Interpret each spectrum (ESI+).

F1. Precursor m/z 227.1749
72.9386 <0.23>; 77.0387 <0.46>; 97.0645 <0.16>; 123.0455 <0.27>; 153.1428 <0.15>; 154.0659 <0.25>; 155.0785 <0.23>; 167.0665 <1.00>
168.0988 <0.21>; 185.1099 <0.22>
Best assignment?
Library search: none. No confident formula. Retention 9.7 min.

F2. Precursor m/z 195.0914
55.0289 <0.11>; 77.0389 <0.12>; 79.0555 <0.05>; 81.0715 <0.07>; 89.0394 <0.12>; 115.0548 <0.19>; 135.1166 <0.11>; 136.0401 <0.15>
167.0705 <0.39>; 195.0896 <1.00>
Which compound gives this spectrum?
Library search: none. No confident formula. By mass alone: 115.0548 C9H7+, 89.0394 C7H5+, 79.0555 C6H7+, 77.0389 C6H5+. Retention 9.5 min.

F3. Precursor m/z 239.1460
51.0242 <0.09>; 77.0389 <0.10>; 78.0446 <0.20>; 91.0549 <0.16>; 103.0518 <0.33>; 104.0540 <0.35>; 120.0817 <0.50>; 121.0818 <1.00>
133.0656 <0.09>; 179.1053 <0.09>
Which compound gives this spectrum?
Composition C13H20NO3+; not identified further. What was isolated is the M+1 isotope of that ion. Retention 9.5 min.

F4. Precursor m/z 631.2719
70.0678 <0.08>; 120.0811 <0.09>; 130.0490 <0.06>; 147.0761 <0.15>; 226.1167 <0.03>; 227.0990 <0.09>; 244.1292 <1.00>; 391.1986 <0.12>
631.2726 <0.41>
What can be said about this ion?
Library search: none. No confident formula. By mass alone: 147.0761 C5H11N2O3+, 120.0811 C8H10N+. Retention 9.5 min.

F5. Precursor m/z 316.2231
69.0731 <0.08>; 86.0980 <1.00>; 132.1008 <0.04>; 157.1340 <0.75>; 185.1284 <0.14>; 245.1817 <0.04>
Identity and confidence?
Composition C15H30N3O4+; not identified further. This scan alone may not settle the call. Much of the strong signal is not assigned to this ion. Retention 9.6 min.

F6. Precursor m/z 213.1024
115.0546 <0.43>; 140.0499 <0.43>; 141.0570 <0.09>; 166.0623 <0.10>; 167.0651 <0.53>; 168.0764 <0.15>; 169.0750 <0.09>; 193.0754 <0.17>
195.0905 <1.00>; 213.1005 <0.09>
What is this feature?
Likely formula C13H12N2O ([M+H]+, ion C13H13N2O+). Retention 9.4 min.

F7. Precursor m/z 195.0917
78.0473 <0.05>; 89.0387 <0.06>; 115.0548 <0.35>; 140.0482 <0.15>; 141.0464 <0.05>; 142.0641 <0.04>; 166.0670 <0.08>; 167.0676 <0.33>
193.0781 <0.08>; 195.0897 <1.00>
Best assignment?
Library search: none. No confident formula. By mass alone: 115.0548 C9H7+, 89.0387 C7H5+. Retention 9.4 min.

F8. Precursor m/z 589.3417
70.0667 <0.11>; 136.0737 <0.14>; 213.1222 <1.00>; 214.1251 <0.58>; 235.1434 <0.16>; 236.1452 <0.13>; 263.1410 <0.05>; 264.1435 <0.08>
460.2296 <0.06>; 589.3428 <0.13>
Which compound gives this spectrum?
Likely formula C30H45N5O7 ([M+H]+, ion C30H46N5O7+). What was isolated is the M+1 isotope of that ion. Confidence 0.89. Retention 9.6 min.

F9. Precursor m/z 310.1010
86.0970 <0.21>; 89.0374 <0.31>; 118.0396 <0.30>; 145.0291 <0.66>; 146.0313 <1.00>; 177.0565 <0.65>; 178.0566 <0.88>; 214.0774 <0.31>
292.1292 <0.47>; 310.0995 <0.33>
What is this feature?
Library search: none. No confident formula. By mass alone: 86.0970 C5H12N+. Commonly read as 86.0970 (leucine or isoleucine immonium), though other structures fit. Retention 9.7 min.

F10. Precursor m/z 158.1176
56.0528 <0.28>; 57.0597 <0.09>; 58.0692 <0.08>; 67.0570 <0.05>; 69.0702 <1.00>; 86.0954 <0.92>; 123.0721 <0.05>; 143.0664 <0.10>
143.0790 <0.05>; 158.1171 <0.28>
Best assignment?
Best ion formula, uncertain: C8H16NO2+. May be an in-source fragment. Retention 9.5 min.

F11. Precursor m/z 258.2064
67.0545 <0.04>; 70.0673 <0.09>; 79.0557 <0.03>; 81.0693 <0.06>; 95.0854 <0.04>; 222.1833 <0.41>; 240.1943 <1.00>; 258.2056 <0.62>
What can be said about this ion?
Composition C14H28NO3+; not identified further. This scan alone may not settle the call. Retention 9.4 min.

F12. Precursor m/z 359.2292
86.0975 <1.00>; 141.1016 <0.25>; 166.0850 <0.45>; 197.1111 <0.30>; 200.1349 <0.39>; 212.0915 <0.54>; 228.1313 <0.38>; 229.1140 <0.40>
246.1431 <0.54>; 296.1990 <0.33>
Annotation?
Composition C16H31N4O5+; not identified further. This scan alone may not settle the call. Retention 9.7 min.

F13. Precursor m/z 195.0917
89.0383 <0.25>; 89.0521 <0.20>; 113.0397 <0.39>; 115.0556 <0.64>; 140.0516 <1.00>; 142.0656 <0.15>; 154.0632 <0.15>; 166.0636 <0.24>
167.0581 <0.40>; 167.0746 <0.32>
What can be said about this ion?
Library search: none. No confident formula. By mass alone: 142.0656 C10H8N+, 115.0556 C9H7+, 113.0397 C9H5+, 89.0383 C7H5+. Retention 9.4 min.

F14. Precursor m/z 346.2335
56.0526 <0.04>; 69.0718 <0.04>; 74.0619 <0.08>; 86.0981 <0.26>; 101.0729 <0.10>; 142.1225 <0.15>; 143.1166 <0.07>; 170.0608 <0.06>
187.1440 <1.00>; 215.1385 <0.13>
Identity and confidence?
[M+H]+ of C16H31N3O5; a weak lead is Thr-Leu-Ile, CCC(C)C(NC(=O)C(CC(C)C)NC(=O)C(N)C(C)O)C(=O)O or something close to it. This scan alone may not settle the call. Confidence 0.52. Retention 9.6 min.
Peak formulas, by exact mass: 142.1225: C8H16NO+; 170.0608: C11H8NO+; 187.1440: C9H19N2O2+; 215.1385: C10H19N2O3+
Candidates for C16H31N3O5 [M+H]+, with the chance of each: 0.12 Thr-Ile-Ile, CCC(C)C(NC(=O)C(NC(=O)C(N)C(C)O)C(C)CC)C(=O)O; 0.07 Thr-Ile-Leu, CCC(C)C(NC(=O)C(N)C(C)O)C(=O)NC(CC(C)C)C(=O)O; 0.05 Thr-Leu-Ile, CCC(C)C(NC(=O)C(CC(C)C)NC(=O)C(N)C(C)O)C(=O)O; 0.76 not listed

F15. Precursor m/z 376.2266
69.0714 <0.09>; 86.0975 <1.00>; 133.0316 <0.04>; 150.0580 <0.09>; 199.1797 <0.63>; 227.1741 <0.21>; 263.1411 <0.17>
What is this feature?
[M+H]+ of C17H33N3O4S; a weak lead is Leu-Ile-Met, CCC(C)C(NC(=O)C(N)CC(C)C)C(=O)NC(CCSC)C(=O)O or something close to it. Confidence 0.51. Retention 9.7 min.
Peak formulas, by exact mass: 86.0975: C5H12N+; 133.0316: C5H9O2S+; 150.0580: C5H12NO2S+; 199.1797: C11H23N2O+

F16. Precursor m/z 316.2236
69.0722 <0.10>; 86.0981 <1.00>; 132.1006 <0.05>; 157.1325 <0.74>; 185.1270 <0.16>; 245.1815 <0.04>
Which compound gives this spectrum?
Composition C15H30N3O4+; not identified further. This scan alone may not settle the call. Much of the strong signal is not assigned to this ion. Retention 9.6 min.

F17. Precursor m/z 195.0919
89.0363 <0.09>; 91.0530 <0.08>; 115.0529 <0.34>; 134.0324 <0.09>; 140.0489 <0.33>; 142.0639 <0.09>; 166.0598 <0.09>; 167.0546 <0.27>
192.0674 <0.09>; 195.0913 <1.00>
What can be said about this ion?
Composition C13H11N2+; not identified further. This scan alone may not settle the call. Retention 9.4 min.

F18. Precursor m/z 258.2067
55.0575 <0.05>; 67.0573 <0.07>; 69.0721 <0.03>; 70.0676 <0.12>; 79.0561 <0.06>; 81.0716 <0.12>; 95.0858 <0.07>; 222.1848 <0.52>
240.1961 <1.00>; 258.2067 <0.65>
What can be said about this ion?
Likely formula C14H27NO3 ([M+H]+, ion C14H28NO3+). This scan alone may not settle the call. Confidence 0.88. Retention 9.5 min.
Peak formulas, by exact mass: 95.0858: C7H11+; 222.1848: C14H24NO+; 240.1961: C14H26NO2+; 258.2067: C14H28NO3+ (precursor)
Candidates for C14H27NO3 [M+H]+, with the chance of each: 0.19 CC1NC(CCCCCCCC(=O)O)CCC1O; 0.81 not listed

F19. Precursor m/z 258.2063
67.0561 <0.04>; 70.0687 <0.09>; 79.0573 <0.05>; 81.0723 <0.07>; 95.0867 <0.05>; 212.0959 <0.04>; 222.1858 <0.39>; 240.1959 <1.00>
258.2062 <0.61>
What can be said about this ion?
Likely formula C14H27NO3 ([M+H]+, ion C14H28NO3+). This scan alone may not settle the call. Confidence 0.88. Retention 9.5 min.
Peak formulas, by exact mass: 95.0867: C7H11+; 222.1858: C14H24NO+; 240.1959: C14H26NO2+; 258.2062: C14H28NO3+ (precursor)
Candidates for C14H27NO3 [M+H]+, with the chance of each: 0.19 CC1NC(CCCCCCCC(=O)O)CCC1O; 0.81 not listed

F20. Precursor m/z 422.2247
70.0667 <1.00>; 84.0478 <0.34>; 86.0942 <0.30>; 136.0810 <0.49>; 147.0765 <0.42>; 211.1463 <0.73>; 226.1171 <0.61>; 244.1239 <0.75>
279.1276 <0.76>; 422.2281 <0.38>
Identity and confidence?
Best ion formula, uncertain: C19H33N3NaO6+. This ion alone may not settle the call. Confidence 0.73. Retention 9.5 min.
Peak formulas, by exact mass: 147.0765: C5H11N2O3+; 226.1171: C8H17N3NaO3+; 422.2281: C19H33N3NaO6+ (precursor)

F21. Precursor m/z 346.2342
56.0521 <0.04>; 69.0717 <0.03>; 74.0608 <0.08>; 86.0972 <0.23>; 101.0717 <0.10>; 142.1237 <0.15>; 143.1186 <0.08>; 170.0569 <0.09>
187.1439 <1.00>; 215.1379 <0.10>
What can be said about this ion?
[M+H]+ of C16H31N3O5; a weak lead is Thr-Ile-Leu, CCC(C)C(NC(=O)C(N)C(C)O)C(=O)NC(CC(C)C)C(=O)O or something close to it. Confidence 0.51. Retention 9.6 min.
Peak formulas, by exact mass: 74.0608: C3H8NO+; 86.0972: C5H12N+; 101.0717: C4H9N2O+; 142.1237: C8H16NO+; 143.1186: C7H15N2O+; 170.0569: C6H8N3O3+; 187.1439: C9H19N2O2+
Candidates for C16H31N3O5 [M+H]+, with the chance of each: 0.07 Thr-Ile-Leu, CCC(C)C(NC(=O)C(N)C(C)O)C(=O)NC(CC(C)C)C(=O)O; 0.05 Thr-Ile-Ile, CCC(C)C(NC(=O)C(NC(=O)C(N)C(C)O)C(C)CC)C(=O)O; 0.05 Thr-Leu-Leu, CC(C)CC(NC(=O)C(CC(C)C)NC(=O)C(N)C(C)O)C(=O)O; 0.04 Thr-Leu-Ile, CCC(C)C(NC(=O)C(CC(C)C)NC(=O)C(N)C(C)O)C(=O)O; 0.79 not listed

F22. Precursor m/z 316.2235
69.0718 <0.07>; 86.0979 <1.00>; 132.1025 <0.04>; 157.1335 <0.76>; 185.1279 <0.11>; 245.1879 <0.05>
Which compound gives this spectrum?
Likely formula C15H29N3O4 ([M+H]+, ion C15H30N3O4+). Much of the strong signal is not assigned to this ion. Retention 9.7 min.

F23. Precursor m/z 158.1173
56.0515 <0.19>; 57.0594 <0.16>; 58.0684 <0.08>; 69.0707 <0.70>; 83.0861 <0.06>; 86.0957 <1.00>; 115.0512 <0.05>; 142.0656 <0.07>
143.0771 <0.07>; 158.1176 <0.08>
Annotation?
Likely formula C8H15NO2 ([M+H]+, ion C8H16NO2+). Confidence 0.72. Retention 9.4 min.
Peak formulas, by exact mass: 69.0707: C5H9+; 83.0861: C6H11+; 86.0957: C5H12N+; 158.1176: C8H16NO2+ (precursor)

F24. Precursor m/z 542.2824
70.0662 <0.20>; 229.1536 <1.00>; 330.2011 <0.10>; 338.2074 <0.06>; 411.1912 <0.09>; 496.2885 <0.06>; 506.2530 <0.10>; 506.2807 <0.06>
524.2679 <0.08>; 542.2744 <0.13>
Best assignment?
Best ion formula, uncertain: C24H40N5O9+. Confidence 0.57. Retention 9.7 min.
Peak formulas, by exact mass: 70.0662: C4H8N+; 338.2074: C17H28N3O4+
Candidates for C24H39N5O9 [M+H]+, with the chance of each: 0.08 CC(C)CC(NC(=O)C1CCCN1C(=O)C(CC(=O)O)NC(=O)C1CCCN1C(=O)C(N)C(C)O)C(=O)O (in silico); 0.04 CCC(C)C(NC(=O)C1CCCN1C(=O)C(CC(=O)O)NC(=O)C(NC(=O)C1CCCN1)C(C)O)C(=O)O (in silico); 0.88 not listed

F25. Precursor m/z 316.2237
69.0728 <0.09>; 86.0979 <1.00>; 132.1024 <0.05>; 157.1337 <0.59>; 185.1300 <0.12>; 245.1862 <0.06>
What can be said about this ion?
Likely formula C15H29N3O4 ([M+H]+, ion C15H30N3O4+). Retention 9.7 min.

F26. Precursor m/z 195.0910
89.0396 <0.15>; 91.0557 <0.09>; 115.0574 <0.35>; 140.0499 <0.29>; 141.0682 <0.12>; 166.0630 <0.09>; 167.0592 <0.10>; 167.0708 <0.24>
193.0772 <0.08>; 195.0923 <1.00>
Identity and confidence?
Composition C13H11N2+; not identified further. Retention 9.5 min.

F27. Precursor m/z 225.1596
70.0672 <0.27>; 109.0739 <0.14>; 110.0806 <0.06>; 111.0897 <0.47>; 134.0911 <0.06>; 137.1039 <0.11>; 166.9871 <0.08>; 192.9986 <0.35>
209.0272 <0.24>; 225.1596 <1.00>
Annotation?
Best ion formula, uncertain: C12H21N2O2+. This scan alone may not settle the call. Much of the strong signal is not assigned to this ion. Retention 9.6 min.

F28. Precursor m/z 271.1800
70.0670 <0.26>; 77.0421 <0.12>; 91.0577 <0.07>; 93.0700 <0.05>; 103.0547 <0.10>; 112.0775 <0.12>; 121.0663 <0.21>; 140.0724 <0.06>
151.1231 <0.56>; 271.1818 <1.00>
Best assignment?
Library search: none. No confident formula. By mass alone: 151.1231 C9H15N2+, 121.0663 C8H9O+, 103.0547 C8H7+, 93.0700 C7H9+. Retention 9.6 min.

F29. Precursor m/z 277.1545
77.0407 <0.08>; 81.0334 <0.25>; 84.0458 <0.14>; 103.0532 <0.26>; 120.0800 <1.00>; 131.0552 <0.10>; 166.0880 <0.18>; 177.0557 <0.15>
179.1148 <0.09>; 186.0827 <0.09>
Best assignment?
Best ion formula, uncertain: C15H21N2O3+. The call may need more than this one scan. Confidence 0.62. Retention 9.4 min.
Peak formulas, by exact mass: 81.0334: C5H5O+; 120.0800: C8H10N+; 177.0557: C10H9O3+

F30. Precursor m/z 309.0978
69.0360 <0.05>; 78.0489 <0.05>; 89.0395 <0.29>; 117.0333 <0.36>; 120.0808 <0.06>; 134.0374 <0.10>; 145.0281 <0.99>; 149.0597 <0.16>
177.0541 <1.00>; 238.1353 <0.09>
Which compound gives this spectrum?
Likely formula C15H16O7 ([M+H]+, ion C15H17O7+). Class: Cinnamic acids and derivatives. Confidence 0.85. Retention 9.4 min.
Peak formulas, by exact mass: 89.0395: C7H5+; 117.0333: C8H5O+; 145.0281: C9H5O2+; 149.0597: C9H9O2+; 177.0541: C10H9O3+

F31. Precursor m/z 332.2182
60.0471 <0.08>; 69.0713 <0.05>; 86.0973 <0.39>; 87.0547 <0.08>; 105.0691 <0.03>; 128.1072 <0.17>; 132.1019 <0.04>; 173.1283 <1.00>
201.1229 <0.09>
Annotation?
[M+H]+ of C15H29N3O5; a weak lead is Ser-Ile-Leu, CCC(C)C(NC(=O)C(N)CO)C(=O)NC(CC(C)C)C(=O)O or something close to it. Class: Carboxylic acids and derivatives. Confidence 0.51. Retention 9.3 min.
Peak formulas, by exact mass: 86.0973: C5H12N+; 87.0547: C3H7N2O+; 128.1072: C7H14NO+; 173.1283: C8H17N2O2+; 201.1229: C9H17N2O3+
Candidates for C15H29N3O5 [M+H]+, with the chance of each: 0.16 Ser-Ile-Ile, CCC(C)C(NC(=O)C(NC(=O)C(N)CO)C(C)CC)C(=O)O; 0.10 Ser-Ile-Leu, CCC(C)C(NC(=O)C(N)CO)C(=O)NC(CC(C)C)C(=O)O; 0.04 Ser-Leu-Leu, CC(C)CC(NC(=O)C(CC(C)C)NC(=O)C(N)CO)C(=O)O; 0.04 Ser-Leu-Ile, CCC(C)C(NC(=O)C(CC(C)C)NC(=O)C(N)CO)C(=O)O; 0.66 not listed

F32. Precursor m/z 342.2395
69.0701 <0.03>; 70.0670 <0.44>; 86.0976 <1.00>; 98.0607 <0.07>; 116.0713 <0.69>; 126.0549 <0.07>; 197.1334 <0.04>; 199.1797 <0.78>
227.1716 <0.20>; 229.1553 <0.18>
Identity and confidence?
[M+H]+ of C17H31N3O4; a weak lead is Ile-Ile-Pro, CCC(C)C(N)C(=O)NC(C(=O)N1CCCC1C(=O)O)C(C)CC or something close to it. Class: Carboxylic acids and derivatives. Confidence 0.52. Retention 9.4 min.
Peak formulas, by exact mass: 86.0976: C5H12N+; 98.0607: C5H8NO+; 116.0713: C5H10NO2+; 126.0549: C6H8NO2+; 199.1797: C11H23N2O+; 229.1553: C11H21N2O3+
Candidates for C17H31N3O4 [M+H]+, with the chance of each: 0.13 Ile-Ile-Pro, CCC(C)C(N)C(=O)NC(C(=O)N1CCCC1C(=O)O)C(C)CC; 0.08 Ile-Leu-Pro, CCC(C)C(N)C(=O)NC(CC(C)C)C(=O)N1CCCC1C(=O)O; 0.05 Leu-Ile-Pro, CCC(C)C(NC(=O)C(N)CC(C)C)C(=O)N1CCCC1C(=O)O; 0.05 Leu-Leu-Pro, CC(C)CC(N)C(=O)NC(CC(C)C)C(=O)N1CCCC1C(=O)O; 0.69 not listed

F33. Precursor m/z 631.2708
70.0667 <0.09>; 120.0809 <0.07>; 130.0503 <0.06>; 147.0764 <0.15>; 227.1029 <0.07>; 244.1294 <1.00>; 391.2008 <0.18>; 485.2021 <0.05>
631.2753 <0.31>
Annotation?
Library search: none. No confident formula. By mass alone: 147.0764 C5H11N2O3+, 130.0503 C5H8NO3+, 120.0809 C8H10N+. Retention 9.5 min.

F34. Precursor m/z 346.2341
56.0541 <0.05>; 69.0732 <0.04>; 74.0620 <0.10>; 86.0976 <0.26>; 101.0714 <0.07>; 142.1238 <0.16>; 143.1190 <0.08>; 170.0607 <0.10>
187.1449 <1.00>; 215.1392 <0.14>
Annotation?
[M+H]+ of C16H31N3O5; a weak lead is Thr-Ile-Leu, CCC(C)C(NC(=O)C(N)C(C)O)C(=O)NC(CC(C)C)C(=O)O or something close to it. Class: Polypeptides. Confidence 0.51. Retention 9.6 min.
Peak formulas, by exact mass: 86.0976: C5H12N+; 101.0714: C4H9N2O+; 142.1238: C8H16NO+; 143.1190: C7H15N2O+; 170.0607: C11H8NO+; 187.1449: C9H19N2O2+; 215.1392: C10H19N2O3+
Candidates for C16H31N3O5 [M+H]+, with the chance of each: 0.07 Thr-Ile-Leu, CCC(C)C(NC(=O)C(N)C(C)O)C(=O)NC(CC(C)C)C(=O)O; 0.05 Thr-Ile-Ile, CCC(C)C(NC(=O)C(NC(=O)C(N)C(C)O)C(C)CC)C(=O)O; 0.05 Thr-Leu-Leu, CC(C)CC(NC(=O)C(CC(C)C)NC(=O)C(N)C(C)O)C(=O)O; 0.04 Thr-Leu-Ile, CCC(C)C(NC(=O)C(CC(C)C)NC(=O)C(N)C(C)O)C(=O)O; 0.79 not listed

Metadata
Source given for the study: vinegar
Mass spectrometer: Agilent 5977B,  TripleTOF5600
Run details: material: commercial vinegar
Data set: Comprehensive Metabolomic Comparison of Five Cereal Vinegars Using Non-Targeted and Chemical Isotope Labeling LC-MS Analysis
